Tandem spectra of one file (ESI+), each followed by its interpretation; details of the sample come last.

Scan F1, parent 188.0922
'55.0548','11' C4H7+
'70.0655','53' C4H8N+
'72.0811','14' C4H10N+
'75.0555','30'
'83.0492','11' C5H7O+
'84.0445','11' C4H6NO+
'86.0601','16' C4H8NO+
'86.0965','100' C5H12N+
'97.0649','17' C6H9O+ loss of C2H5NO3
'100.0758','31' C5H10NO+ loss of C3H4O3
'101.0600','16' C5H9O2+ loss of C3H5NO2
'111.0442','11' C6H7O2+ loss of C2H7NO2
'116.0708','19' C5H10NO2+ loss of C3H4O2
'125.0602','17' C7H9O2+ loss of CH5NO2
'126.0916','27' C7H12NO+ loss of CH2O3
'128.0710','18' C6H10NO2+ loss of C2H4O2
'132.1023','61' C6H14NO2+ loss of C2O2
'142.0865','77' C7H12NO2+ loss of CH2O2
'143.1182','83'
'144.1023','30' C7H14NO2+ loss of CO2
'146.0813','35' C6H12NO3+ loss of C2H2O
'151.0755','11'
'152.0709','12' C8H10NO2+ loss of 2 H2O
'153.0550','22' C8H9O3+ loss of H2O + NH3
'153.0911','10'
'170.0815','27' C8H12NO3+ loss of H2O
'172.0969','22'
'188.0920','24' precursor
-> Likely formula C8H13NO4 ([M+H]+, ion C8H14NO4+). Retention 32 s.
Ranked candidates for C8H13NO4 [M+H]+: 2-amino-6,7-dioxooctanoic acid, CC(=O)C(=O)CCCC(N)C(=O)O, p=35%; CCC=C(CC(N)C(=O)O)C(=O)O, p=3%; none of these, p=62%

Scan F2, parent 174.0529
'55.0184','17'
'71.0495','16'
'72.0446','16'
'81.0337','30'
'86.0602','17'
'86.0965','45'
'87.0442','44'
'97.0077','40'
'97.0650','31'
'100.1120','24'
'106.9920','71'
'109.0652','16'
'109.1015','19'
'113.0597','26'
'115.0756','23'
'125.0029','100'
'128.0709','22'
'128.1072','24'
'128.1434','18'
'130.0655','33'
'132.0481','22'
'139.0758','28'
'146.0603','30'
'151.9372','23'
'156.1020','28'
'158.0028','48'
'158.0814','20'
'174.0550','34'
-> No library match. No formula scored well. By mass alone: 113.0597 C6H9O2+, 109.0652 C7H9O+, 97.0650 C6H9O+, 86.0602 C4H8NO+, 81.0337 C5H5O+, 72.0446 C3H6NO+, 71.0495 C4H7O+, 55.0184 C3H3O+. Retention 44 s.

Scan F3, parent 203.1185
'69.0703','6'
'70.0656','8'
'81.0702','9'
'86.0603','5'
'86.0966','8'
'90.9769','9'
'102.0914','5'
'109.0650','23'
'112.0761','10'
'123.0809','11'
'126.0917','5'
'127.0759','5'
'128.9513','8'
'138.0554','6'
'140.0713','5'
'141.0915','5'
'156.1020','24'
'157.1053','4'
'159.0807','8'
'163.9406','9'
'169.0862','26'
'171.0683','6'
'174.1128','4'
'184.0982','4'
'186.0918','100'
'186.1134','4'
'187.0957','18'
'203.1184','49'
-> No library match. Tentative formulas, best first: C12H15N2O+, score 0.89. The first would be C12H14N2O as [M+H]+. Under C12H15N2O+: main product ions: 186.0918 C12H12NO+, 159.0807 C11H11O+, 126.0917 C7H12NO+, 123.0809 C8H11O+, 112.0761 C6H10NO+, 109.0650 C7H9O+, 86.0603 C4H8NO+, 81.0702 C6H9+, 70.0656 C4H8N+, 69.0703 C5H9+. Neutral losses: NH3 to 186.0918. Retention 50 s.

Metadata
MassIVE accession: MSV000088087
